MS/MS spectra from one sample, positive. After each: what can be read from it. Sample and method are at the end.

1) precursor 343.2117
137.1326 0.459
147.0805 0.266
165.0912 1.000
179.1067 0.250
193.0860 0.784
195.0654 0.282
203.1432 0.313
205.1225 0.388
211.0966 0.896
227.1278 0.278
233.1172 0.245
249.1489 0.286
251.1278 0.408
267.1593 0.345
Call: C18H31O6+; most likely C18H30O6 as [M+H]+. No structure assigned. (p = 0.80). Eluted at 342 s.
Annotated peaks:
- m/z 137.1326 C10H17+
- m/z 147.0805 C10H11O+ loss of C8H20O5
- m/z 165.0912 C10H13O2+ loss of C8H18O4
- m/z 179.1067 C11H15O2+ loss of C7H16O4
- m/z 211.0966 C11H15O4+ loss of C7H16O2
- m/z 227.1278 C12H19O4+ loss of C6H12O2
- m/z 249.1489 C15H21O3+ loss of C3H10O3
- m/z 267.1593 C15H23O4+ loss of C3H8O2

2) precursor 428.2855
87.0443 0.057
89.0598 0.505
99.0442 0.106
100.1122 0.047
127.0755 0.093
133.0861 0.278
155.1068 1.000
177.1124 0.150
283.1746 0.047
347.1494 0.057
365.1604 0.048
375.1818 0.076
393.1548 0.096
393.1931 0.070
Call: C19H42NO9+; most likely C19H38O9 as [M+NH4]+. No structure assigned. (p = 0.89). Eluted at 345 s.
Annotated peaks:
- m/z 87.0443 C4H7O2+
- m/z 89.0598 C4H9O2+
- m/z 99.0442 C5H7O2+
- m/z 127.0755 C7H11O2+
- m/z 155.1068 C9H15O2+
- m/z 177.1124 C8H17O4+
- m/z 283.1746 C12H27O7+ loss of C7H15NO2

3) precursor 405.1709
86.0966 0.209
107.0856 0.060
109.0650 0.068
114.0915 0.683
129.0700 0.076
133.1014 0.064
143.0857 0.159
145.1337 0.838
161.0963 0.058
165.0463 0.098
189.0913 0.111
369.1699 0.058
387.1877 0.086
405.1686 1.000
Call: By mass alone: 145.1337 C7H17N2O+, 143.0857 C11H11+, 129.0700 C10H9+, 114.0915 C6H12NO+, 109.0650 C7H9O+, 107.0856 C8H11+, 86.0966 C5H12N+. Possible markers: 86.0966 (leucine or isoleucine immonium). Eluted at 349 s.

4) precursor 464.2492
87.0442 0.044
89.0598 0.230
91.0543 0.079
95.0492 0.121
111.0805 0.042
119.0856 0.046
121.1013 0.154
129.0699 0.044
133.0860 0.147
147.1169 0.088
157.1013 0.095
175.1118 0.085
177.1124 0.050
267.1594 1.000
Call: C21H38NO10+; most likely C21H34O10 as [M+NH4]+. No structure assigned. (p = 0.88). Eluted at 351 s.
Annotated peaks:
- m/z 87.0442 C4H7O2+
- m/z 89.0598 C4H9O2+
- m/z 91.0543 C7H7+
- m/z 95.0492 C6H7O+
- m/z 111.0805 C7H11O+
- m/z 119.0856 C9H11+
- m/z 129.0699 C10H9+
- m/z 147.1169 C11H15+
- m/z 157.1013 C12H13+
- m/z 175.1118 C12H15O+
- m/z 177.1124 C8H17O4+
- m/z 267.1594 C15H23O4+ loss of C6H15NO6

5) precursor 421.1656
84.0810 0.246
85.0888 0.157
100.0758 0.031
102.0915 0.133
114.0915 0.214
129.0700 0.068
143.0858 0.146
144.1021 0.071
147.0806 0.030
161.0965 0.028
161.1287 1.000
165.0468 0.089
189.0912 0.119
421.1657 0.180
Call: By mass alone: 161.1287 C7H17N2O2+, 144.1021 C7H14NO2+, 143.0858 C11H11+, 129.0700 C10H9+, 114.0915 C6H12NO+, 102.0915 C5H12NO+, 84.0810 C5H10N+. Possible markers: 84.0810 (lysine or pipecolate immonium). Formula candidates: C23H27ClN2NaO2+ 0.14. Eluted at 353 s.

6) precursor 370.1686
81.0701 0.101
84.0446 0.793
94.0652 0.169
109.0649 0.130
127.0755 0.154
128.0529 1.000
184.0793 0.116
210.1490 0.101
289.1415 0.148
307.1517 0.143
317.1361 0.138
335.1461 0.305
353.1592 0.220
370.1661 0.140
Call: By mass alone: 127.0755 C7H11O2+, 109.0649 C7H9O+, 94.0652 C6H8N+, 84.0446 C4H6NO+, 81.0701 C6H9+. Possible markers: 84.0446 (glutamate or glutamine fragment). Eluted at 354 s.

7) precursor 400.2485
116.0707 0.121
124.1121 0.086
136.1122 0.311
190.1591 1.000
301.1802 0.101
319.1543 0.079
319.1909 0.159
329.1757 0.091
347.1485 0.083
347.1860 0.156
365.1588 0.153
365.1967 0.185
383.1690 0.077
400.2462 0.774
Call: Tentative composition C24H34NO4+. The call may need more than this one scan. (p = 0.67). Eluted at 356 s.
Ranked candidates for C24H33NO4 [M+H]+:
- 0.16 CC=CC=CC1C=CC2CC(C)CCC2C1(C)C(=O)C1C(=O)NC(C(C)O)C1=O
- 0.08 CC=CC=CC1C=CC2CC(C)CCC2C1(C)C(O)=C1C(=O)C(CO)N(C)C1=O
- 0.76 other
Annotated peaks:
- m/z 116.0707 C5H10NO2+
- m/z 124.1121 C8H14N+
- m/z 136.1122 C9H14N+
- m/z 190.1591 C13H20N+
- m/z 301.1802 C19H25O3+ loss of C5H9NO
- m/z 319.1909 C19H27O4+ loss of C5H7N
- m/z 329.1757 C20H25O4+ loss of C4H9N
- m/z 400.2462 precursor

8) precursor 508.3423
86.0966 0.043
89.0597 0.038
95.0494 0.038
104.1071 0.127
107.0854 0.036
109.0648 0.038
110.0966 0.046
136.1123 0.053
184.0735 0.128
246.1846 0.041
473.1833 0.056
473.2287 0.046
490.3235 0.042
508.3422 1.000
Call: By mass alone: 136.1123 C9H14N+, 110.0966 C7H12N+, 109.0648 C7H9O+, 107.0854 C8H11+, 104.1071 C5H14NO+, 95.0494 C6H7O+, 89.0597 C4H9O2+, 86.0966 C5H12N+. Possible markers: 104.1071 (choline), 89.0597 (polyethylene glycol unit). Eluted at 357 s.

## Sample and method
Source given for the study: Ocean Environmental Samples
MS platform: Q Exactive
Method: Q Exactive
Data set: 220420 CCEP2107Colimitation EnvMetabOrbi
